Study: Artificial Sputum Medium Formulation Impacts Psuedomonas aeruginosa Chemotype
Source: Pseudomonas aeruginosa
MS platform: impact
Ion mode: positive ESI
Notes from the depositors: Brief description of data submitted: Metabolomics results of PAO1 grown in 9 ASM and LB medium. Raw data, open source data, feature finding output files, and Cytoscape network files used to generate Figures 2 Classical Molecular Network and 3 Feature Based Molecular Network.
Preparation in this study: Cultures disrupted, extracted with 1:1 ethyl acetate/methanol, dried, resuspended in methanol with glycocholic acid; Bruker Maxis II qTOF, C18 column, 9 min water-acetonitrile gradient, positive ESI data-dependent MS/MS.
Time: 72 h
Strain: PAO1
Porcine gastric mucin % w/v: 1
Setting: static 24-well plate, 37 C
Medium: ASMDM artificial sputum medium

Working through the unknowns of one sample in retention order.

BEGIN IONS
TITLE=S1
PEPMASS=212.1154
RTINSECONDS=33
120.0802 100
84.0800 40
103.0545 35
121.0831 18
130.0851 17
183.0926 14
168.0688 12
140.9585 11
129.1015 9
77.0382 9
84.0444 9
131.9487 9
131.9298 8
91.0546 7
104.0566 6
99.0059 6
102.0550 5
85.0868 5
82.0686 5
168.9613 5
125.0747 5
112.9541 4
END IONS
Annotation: Small ions: 120.0802 C8H10N+, 103.0545 C8H7+, 91.0546 C7H7+, 84.0800 C5H10N+, 77.0382 C6H5+. Often a marker: 120.0802 (phenylalanine immonium), 84.0800 (lysine or pipecolate immonium); isomers are possible. Formula: undetermined. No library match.

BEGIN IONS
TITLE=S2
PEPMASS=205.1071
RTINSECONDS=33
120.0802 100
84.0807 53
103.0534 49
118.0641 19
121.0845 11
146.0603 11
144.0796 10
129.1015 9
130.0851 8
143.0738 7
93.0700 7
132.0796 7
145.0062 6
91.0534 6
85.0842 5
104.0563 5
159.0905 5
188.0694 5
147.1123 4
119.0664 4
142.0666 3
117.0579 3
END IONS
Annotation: Small ions: 144.0796 C10H10N+, 120.0802 C8H10N+, 118.0641 C8H8N+, 84.0807 C5H10N+. Often a marker: 120.0802 (phenylalanine immonium), 84.0807 (lysine or pipecolate immonium); isomers are possible. Ranked ion formulas (unconfirmed): C10H13N4O+ (76% of fragment height). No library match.

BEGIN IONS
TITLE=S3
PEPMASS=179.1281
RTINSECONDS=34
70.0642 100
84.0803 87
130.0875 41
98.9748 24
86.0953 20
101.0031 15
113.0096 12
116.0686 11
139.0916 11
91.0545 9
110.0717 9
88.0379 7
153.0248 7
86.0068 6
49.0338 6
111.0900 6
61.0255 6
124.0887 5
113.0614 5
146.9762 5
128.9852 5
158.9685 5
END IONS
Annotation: Small ions: 86.0953 C5H12N+, 84.0803 C5H10N+, 70.0642 C4H8N+. Often a marker: 86.0953 (leucine or isoleucine immonium), 84.0803 (lysine or pipecolate immonium), 70.0642 (proline immonium); isomers are possible. Formula: undetermined. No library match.

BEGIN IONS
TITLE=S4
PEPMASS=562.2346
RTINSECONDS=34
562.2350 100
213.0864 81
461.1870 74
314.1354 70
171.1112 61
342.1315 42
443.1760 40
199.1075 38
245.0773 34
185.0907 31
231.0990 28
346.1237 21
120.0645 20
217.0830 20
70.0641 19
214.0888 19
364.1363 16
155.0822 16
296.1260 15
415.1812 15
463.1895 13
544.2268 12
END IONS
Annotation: Small ions: 120.0645 C4H10NO3+, 70.0641 C4H8N+. Often a marker: 70.0641 (proline immonium); isomers are possible. Formula: undetermined. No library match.

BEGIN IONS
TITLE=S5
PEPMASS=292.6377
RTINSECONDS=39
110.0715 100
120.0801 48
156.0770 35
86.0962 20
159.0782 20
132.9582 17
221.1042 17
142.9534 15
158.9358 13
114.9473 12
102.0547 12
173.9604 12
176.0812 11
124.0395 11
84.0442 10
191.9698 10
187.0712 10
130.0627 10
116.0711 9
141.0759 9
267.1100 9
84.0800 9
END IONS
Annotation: Small ions: 86.0962 C5H12N+, 84.0800 C5H10N+, 84.0442 C4H6NO+. Often a marker: 86.0962 (leucine or isoleucine immonium); isomers are possible. Formula: undetermined. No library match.

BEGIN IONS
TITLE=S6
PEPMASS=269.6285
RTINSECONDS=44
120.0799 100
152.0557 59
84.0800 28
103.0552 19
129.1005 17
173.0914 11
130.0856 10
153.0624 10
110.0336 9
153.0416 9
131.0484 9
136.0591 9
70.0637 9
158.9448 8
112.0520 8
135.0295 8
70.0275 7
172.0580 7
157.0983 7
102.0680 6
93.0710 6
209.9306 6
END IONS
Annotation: Formula: undetermined. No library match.

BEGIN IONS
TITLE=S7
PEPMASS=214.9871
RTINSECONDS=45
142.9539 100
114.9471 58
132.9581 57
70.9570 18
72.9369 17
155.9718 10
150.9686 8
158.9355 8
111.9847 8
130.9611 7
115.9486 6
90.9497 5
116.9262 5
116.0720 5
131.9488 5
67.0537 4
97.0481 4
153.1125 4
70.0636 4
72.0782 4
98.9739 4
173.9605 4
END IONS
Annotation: Likely inorganic or metal-containing ion.

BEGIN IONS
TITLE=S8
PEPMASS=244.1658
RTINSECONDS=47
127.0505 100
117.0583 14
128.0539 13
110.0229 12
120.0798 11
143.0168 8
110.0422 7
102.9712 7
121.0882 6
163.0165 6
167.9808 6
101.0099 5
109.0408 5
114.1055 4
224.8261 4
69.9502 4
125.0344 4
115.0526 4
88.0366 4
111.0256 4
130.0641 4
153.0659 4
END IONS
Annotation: Small ions: 120.0798 C8H10N+. Formula: undetermined. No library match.

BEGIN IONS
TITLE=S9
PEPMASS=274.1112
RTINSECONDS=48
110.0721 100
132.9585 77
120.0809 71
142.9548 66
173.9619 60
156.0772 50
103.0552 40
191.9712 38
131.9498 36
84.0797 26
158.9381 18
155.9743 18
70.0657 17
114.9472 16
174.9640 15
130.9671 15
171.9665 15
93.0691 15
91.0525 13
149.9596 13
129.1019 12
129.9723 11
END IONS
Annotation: Small ions: 120.0809 C8H10N+, 93.0691 C7H9+, 84.0797 C5H10N+, 70.0657 C4H8N+. Often a marker: 120.0809 (phenylalanine immonium), 84.0797 (lysine or pipecolate immonium), 70.0657 (proline immonium); isomers are possible. Formula: undetermined. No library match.

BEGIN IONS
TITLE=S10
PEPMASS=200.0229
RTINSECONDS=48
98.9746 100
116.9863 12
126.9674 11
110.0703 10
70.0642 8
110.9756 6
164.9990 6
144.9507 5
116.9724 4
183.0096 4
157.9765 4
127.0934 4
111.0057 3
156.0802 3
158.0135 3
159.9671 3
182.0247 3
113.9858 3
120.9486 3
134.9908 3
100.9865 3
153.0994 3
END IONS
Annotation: Likely inorganic or metal-containing ion.

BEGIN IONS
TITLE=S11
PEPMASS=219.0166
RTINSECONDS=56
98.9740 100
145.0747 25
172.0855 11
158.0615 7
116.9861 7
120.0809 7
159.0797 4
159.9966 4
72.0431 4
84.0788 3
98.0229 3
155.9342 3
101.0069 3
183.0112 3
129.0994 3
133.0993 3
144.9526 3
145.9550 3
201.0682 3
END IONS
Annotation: Likely inorganic or metal-containing ion.

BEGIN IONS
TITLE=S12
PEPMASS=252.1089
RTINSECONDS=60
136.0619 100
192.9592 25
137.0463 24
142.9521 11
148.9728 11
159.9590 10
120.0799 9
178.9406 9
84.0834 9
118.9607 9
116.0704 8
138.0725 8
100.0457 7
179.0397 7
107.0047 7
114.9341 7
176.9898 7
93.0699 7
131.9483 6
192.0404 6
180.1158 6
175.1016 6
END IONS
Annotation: Best ion formula, uncertain: C10H14N5O3+.
Ranked candidates for C10H13N5O3 [M+H]+: cordycepin, Nc1ncnc2c1ncn2C1OC(CO)CC1O (16%); not listed (84%)
Peaks: m/z 192.0404 C8H6N3O3+ (loss of C2H8N2); m/z 136.0619 C5H6N5+; m/z 120.0799 C8H10N+; m/z 116.0704 C5H10NO2+; m/z 93.0699 C7H9+

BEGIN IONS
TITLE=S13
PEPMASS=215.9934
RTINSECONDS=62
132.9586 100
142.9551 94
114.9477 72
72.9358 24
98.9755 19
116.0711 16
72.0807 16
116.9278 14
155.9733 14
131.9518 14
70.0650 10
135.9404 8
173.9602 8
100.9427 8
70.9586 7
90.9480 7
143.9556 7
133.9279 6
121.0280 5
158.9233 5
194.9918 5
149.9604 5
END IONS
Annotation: Likely inorganic or metal-containing ion.

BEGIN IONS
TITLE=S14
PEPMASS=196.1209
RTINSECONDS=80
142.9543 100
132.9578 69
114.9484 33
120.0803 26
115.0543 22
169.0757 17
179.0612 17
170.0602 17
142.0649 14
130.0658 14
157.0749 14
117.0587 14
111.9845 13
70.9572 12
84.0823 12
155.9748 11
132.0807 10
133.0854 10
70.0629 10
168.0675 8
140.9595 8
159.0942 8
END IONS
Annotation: Small ions: 120.0803 C8H10N+. Often a marker: 120.0803 (phenylalanine immonium); isomers are possible. Formula: undetermined. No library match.

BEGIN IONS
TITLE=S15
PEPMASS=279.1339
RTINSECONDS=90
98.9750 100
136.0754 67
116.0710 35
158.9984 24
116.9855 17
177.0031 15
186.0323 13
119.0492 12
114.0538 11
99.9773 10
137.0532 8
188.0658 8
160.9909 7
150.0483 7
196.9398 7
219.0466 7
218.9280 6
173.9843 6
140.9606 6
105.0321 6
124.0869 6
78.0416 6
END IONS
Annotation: The ion is C14H19N2O4+. This scan alone may not settle the call. Much of the strong signal is not assigned to this ion.

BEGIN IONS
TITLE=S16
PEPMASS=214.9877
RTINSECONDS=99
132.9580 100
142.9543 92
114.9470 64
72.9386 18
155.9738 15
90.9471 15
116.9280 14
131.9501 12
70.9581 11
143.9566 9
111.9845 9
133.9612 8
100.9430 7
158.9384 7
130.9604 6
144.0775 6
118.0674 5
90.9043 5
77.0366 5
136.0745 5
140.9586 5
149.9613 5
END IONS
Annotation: Likely inorganic or metal-containing ion.

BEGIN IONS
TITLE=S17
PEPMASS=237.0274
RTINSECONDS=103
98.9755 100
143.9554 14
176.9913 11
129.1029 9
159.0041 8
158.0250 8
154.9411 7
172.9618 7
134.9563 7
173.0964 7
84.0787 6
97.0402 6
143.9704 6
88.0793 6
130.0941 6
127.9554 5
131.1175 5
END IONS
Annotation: Likely inorganic or metal-containing ion. This scan alone may not settle the call.

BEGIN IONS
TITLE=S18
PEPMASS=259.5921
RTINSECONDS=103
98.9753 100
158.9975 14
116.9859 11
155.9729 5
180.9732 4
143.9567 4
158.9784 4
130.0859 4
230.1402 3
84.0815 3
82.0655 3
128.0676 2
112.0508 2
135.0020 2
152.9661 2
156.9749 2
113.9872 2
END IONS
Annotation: Likely inorganic or metal-containing ion.

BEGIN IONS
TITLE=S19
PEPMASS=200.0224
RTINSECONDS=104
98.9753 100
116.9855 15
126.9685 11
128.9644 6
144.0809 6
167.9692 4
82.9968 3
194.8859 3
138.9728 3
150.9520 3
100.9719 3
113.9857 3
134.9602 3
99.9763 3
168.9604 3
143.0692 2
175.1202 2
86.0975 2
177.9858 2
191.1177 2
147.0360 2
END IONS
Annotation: Likely inorganic or metal-containing ion.

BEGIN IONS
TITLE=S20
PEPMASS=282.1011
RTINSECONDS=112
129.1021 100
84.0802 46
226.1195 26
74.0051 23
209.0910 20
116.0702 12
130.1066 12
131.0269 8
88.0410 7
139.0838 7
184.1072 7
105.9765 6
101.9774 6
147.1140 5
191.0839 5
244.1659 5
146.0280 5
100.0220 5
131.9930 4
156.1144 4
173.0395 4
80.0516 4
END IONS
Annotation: Small ions: 116.0702 C5H10NO2+, 84.0802 C5H10N+. Often a marker: 84.0802 (lysine or pipecolate immonium); isomers are possible. Formula: undetermined. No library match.

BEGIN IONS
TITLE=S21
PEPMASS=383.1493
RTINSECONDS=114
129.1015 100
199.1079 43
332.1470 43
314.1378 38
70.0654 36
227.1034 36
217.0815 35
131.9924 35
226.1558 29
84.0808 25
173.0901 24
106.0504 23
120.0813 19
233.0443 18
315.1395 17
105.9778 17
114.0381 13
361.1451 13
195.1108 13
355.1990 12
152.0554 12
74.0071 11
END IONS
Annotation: Small ions: 120.0813 C8H10N+, 84.0808 C5H10N+, 70.0654 C4H8N+. Often a marker: 120.0813 (phenylalanine immonium), 84.0808 (lysine or pipecolate immonium), 70.0654 (proline immonium); isomers are possible. Formula: undetermined. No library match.

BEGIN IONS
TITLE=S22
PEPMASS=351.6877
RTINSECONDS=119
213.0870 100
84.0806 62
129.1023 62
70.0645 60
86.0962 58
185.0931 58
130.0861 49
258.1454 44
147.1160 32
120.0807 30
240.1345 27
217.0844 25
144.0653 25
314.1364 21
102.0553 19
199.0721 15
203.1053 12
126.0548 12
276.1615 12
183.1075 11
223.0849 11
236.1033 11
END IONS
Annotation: Small ions: 147.1160 C11H15+, 144.0653 C6H10NO3+, 129.1023 C6H13N2O+, 120.0807 C8H10N+, 102.0553 C4H8NO2+, 86.0962 C5H12N+, 84.0806 C5H10N+, 70.0645 C4H8N+. Often a marker: 120.0807 (phenylalanine immonium), 86.0962 (leucine or isoleucine immonium), 84.0806 (lysine or pipecolate immonium); isomers are possible. Formula: undetermined. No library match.
